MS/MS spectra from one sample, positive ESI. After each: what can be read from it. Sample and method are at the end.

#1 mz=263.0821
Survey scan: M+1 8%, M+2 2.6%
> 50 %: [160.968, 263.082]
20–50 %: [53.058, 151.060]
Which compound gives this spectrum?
Ion formula C8H20KN2O3S+; adduct and structure open. This ion alone may not settle the call. RT 9.2 min. CE 50.

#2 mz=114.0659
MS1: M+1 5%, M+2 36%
> 50 %: [44.049 [C2H6N+], 114.066 [precursor]]
5–20 %: [43.018 [C2H3O+], 58.065 [C3H8N+], 72.081]
≤ 5 %: [86.060, 86.071 [C3H8N3+]]
Annotation?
[M+H]+ of C4H7N3O, probably Creatinine, CN1CC(=O)NC1=N. Class: Carboxylic acids and derivatives. Confidence 0.87. RT 9.2 min. CE 50.
Possible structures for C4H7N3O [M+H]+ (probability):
- Creatinine, CN1CC(=O)NC1=N (87%)
- none of these (13%)

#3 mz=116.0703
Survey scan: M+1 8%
> 50 %: [70.065 [C4H8N+]]
20–50 %: [72.081 [C4H10N+], 116.070 [precursor]]
5–20 %: [73.084, 98.096]
≤ 5 %: [61.001, 94.980]
Which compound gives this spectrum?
[M+H]+ of C5H9NO2; probably Proline, O=C(O)C1CCCN1 or a near isomer. Class: Carboxylic acids and derivatives. Confidence 0.83. RT 9.2 min. CE 50.
Possible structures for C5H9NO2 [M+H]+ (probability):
- Proline, O=C(O)C1CCCN1 (47%)
- none of these (53%)

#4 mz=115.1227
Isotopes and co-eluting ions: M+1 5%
> 50 %: [58.065 [C3H8N+], 72.081 [C4H10N+], 100.112]
20–50 %: [55.054 [C4H7+], 77.078]
What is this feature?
Ion formula C6H15N2+; adduct and structure open. Confidence 1.00. RT 9.2 min. CE 50.

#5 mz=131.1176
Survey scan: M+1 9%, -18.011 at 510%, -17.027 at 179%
> 50 %: [131.118 [precursor]]
5–20 %: [48.021, 52.987, 70.065 [C4H8N+], 84.081 [C5H10N+], 88.076 [C4H10NO+]]
Which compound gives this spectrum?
[M+H]+ of C6H14N2O; best candidate, uncertain: 1-Piperazineethanol, OCCN1CCNCC1. Confidence 0.52. RT 9.2 min. CE 50.
Possible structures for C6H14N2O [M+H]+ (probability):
- 1-Piperazineethanol, OCCN1CCNCC1 (52%)
- none of these (48%)

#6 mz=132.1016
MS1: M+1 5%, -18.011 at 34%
> 50 %: [86.096 [C5H12N+]]
20–50 %: [44.049 [C2H6N+], 90.055 [C3H8NO2+]]
5–20 %: [43.029, 69.070 [C5H9+], 86.060 [C4H8NO+]]
≤ 5 %: [68.049, 132.102 [precursor]]
Which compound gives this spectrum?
[M+H]+ of C6H13NO2; probably Leucine, CC(C)CC(N)C(=O)O or a near isomer. Class: Carboxylic acids and derivatives. Confidence 0.80. RT 9.3 min. CE 50.
Possible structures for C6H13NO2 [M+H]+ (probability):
- Leucine, CC(C)CC(N)C(=O)O (80%)
- none of these (20%)

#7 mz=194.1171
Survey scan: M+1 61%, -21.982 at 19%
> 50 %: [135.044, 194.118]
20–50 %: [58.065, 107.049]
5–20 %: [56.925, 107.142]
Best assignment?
Neutral losses: C3H9N to 135.044. Fragments with one fitting formula: 107.049 C7H7O+, 58.065 C3H8N+. Formula: undetermined. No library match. RT 9.3 min. CE 50.

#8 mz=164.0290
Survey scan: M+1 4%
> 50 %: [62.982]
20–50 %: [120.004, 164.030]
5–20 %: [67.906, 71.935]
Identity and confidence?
Reads as inorganic or metal-containing ion. Confidence 0.80. RT 9.3 min. CE 50.

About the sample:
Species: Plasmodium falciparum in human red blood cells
Acquired on: Thermo Orbitrap Exploris 240
Sample metadata: time: 8 h; treatment: vehicle (DMSO); strain: PfD7-GFP; material: red blood cells; health: infected; chromatography: HILIC; Atlantis Premier BEH Z-HILIC (100 x 2.1mm, 1.7um)
Data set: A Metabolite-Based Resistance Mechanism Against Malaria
